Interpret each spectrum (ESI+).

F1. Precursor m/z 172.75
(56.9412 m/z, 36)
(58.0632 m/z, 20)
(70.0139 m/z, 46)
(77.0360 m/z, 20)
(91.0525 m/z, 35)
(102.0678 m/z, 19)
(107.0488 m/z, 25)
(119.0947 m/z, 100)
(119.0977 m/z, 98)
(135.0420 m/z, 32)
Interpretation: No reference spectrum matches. No formula scored well. Retention 11.6 min.

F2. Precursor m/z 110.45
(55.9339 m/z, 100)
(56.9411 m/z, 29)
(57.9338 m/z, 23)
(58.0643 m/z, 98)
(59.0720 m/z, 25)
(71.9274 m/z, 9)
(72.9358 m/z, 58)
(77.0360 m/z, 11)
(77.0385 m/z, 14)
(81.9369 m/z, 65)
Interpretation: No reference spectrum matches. No formula scored well. Retention 11.6 min.

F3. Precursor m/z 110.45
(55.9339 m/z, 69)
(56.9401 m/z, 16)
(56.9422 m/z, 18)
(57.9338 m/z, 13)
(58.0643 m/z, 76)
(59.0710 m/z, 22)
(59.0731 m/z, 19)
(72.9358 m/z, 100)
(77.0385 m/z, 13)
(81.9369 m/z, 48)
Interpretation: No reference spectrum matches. No formula scored well. Retention 11.6 min.

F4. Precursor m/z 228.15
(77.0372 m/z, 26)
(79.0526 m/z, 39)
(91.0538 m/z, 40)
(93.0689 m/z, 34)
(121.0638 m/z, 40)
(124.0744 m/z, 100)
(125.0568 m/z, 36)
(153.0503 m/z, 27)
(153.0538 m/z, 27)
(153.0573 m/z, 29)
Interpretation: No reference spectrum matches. No formula scored well. Retention 11.6 min.

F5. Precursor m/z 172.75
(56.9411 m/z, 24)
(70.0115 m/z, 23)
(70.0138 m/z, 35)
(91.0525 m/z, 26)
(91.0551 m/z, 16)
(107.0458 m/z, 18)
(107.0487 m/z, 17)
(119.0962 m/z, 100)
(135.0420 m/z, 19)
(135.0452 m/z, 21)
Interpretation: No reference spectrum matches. No formula scored well. Retention 11.6 min.

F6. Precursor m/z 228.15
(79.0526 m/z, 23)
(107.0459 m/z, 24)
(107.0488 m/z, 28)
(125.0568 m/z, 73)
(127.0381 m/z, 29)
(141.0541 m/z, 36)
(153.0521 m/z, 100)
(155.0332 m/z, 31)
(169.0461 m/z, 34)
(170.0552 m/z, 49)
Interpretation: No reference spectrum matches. No formula scored well. Retention 11.6 min.

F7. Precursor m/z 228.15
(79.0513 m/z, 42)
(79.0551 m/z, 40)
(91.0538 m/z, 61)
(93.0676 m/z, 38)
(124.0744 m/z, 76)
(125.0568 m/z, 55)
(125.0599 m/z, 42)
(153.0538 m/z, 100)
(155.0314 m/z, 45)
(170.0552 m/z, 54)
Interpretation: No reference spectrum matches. No formula scored well. Retention 11.6 min.

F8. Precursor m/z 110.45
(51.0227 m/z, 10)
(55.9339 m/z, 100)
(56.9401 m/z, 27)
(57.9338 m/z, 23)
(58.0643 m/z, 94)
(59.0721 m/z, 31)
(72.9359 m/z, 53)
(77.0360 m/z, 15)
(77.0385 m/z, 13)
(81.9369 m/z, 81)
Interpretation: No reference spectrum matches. No formula scored well. Retention 11.6 min.

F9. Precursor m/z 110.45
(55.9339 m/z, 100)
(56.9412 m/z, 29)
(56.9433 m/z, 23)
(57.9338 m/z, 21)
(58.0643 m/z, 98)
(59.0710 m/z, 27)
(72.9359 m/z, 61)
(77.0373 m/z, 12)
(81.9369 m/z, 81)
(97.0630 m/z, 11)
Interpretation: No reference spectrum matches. No formula scored well. Retention 11.6 min.

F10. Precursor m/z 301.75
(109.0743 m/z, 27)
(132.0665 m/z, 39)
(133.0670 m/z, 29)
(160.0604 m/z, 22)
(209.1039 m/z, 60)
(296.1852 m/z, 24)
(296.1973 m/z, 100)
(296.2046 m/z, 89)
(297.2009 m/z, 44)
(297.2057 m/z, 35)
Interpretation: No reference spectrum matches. No formula scored well. Retention 11.6 min.

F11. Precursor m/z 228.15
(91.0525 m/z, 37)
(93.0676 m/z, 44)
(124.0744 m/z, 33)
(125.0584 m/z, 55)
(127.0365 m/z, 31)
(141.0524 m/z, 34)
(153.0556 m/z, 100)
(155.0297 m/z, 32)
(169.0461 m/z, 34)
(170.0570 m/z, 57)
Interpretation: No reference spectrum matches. No formula scored well. Retention 11.6 min.

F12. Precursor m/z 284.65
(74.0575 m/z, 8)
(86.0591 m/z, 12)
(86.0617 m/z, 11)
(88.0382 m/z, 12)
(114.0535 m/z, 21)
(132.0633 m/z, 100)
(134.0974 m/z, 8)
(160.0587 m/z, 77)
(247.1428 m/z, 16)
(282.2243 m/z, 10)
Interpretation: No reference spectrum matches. No formula scored well. Retention 11.6 min.

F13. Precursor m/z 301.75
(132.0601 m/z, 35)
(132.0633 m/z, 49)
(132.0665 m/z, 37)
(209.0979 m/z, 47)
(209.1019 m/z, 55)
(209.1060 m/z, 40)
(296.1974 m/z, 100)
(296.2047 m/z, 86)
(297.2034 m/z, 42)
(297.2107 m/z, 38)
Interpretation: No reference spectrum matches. No formula scored well. Retention 11.6 min.

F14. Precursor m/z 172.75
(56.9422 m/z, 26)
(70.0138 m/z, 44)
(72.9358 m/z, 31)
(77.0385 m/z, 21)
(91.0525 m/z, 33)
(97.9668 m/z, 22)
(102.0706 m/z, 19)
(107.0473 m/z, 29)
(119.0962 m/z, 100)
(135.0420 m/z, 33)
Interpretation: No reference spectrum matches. No formula scored well. Retention 11.6 min.

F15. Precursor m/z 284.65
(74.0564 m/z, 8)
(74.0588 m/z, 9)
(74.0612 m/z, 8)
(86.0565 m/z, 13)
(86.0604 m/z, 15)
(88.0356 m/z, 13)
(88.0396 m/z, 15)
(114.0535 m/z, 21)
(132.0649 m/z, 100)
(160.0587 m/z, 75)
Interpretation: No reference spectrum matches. No formula scored well. Retention 11.6 min.

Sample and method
Species named by the depositors: Water
Preparation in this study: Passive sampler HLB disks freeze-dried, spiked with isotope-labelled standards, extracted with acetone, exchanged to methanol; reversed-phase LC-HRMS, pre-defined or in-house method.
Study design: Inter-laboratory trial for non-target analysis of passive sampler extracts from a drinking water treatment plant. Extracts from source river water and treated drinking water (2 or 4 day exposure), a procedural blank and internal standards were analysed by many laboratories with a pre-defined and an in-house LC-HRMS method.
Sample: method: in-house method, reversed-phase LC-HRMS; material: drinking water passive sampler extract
Tags: Network
